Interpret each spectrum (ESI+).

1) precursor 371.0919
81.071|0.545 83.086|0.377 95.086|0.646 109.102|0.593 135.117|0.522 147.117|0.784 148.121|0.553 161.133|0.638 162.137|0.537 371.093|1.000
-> Ranked ion formulas (unconfirmed): C17H21Cl2N2O3+, score 0.26. Low-mass fragments fit 161.133 C12H17+, 147.117 C11H15+, 135.117 C10H15+, 109.102 C8H13+, 95.086 C7H11+, 83.086 C6H11+, 81.071 C6H9+. RT 810 s.

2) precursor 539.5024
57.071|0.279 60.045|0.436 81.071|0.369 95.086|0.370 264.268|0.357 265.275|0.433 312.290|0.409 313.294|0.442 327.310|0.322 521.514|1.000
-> Tentative composition C34H67O4+. Another ion of the same compound would help confirm this. RT 811 s.

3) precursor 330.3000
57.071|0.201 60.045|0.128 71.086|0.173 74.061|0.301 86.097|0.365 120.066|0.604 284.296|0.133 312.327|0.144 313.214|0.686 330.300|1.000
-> Composition C19H40NO3+; not identified further. RT 811 s.
Fragment ions: 57.071 = C4H9+; 60.045 = C2H6NO+; 71.086 = C5H11+; 74.061 = C3H8NO+; 86.097 = C5H12N+; 120.066 = C4H10NO3+; 284.296 = C18H38NO+ (loss of CH2O2); 330.300 = C19H40NO3+ precursor

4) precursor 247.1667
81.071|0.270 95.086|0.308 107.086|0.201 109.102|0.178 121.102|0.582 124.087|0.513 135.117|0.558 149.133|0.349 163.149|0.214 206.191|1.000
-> Tentative composition C12H19N6+. This spectrum alone may not be enough to confirm it. RT 811 s.
Fragment ions: 81.071 = C6H9+ (loss of C6H10N6); 95.086 = C7H11+ (loss of C5H8N6); 107.086 = C8H11+ (loss of C4H8N6); 109.102 = C8H13+ (loss of C4H6N6); 124.087 = C6H10N3+ (loss of C6H9N3)

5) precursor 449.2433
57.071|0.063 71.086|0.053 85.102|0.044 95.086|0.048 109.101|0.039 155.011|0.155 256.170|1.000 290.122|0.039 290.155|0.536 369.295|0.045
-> Low-mass fragments fit 71.086 C5H11+, 57.071 C4H9+. RT 811 s.

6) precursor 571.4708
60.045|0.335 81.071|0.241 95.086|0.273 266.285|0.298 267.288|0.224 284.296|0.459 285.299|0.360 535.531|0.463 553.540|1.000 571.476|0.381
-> Low-mass fragments fit 95.086 C7H11+, 81.071 C6H9+. RT 812 s.

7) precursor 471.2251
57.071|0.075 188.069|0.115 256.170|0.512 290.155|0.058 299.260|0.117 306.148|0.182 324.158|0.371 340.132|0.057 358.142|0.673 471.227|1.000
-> Low-mass fragments fit 57.071 C4H9+. RT 812 s.

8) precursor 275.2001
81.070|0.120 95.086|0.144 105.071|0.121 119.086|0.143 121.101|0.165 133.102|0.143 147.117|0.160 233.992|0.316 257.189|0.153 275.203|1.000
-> Composition C18H27O2+; not identified further. RT 812 s.
Fragment ions: 81.070 = C6H9+ (loss of C12H18O2); 95.086 = C7H11+ (loss of C11H16O2); 105.071 = C8H9+ (loss of C10H18O2); 119.086 = C9H11+ (loss of C9H16O2); 121.101 = C9H13+ (loss of C9H14O2); 133.102 = C10H13+ (loss of C8H14O2); 147.117 = C11H15+ (loss of C7H12O2); 275.203 = C18H27O2+ precursor

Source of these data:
Source given for the study: cereal vinegar sediment (food)
Instrument: Q Exactive HF-X
Sample metadata: extract: 80% methanol; material: cereal vinegar sediment; method: positive mode, HSS T3, Q Exactive HF-X
Data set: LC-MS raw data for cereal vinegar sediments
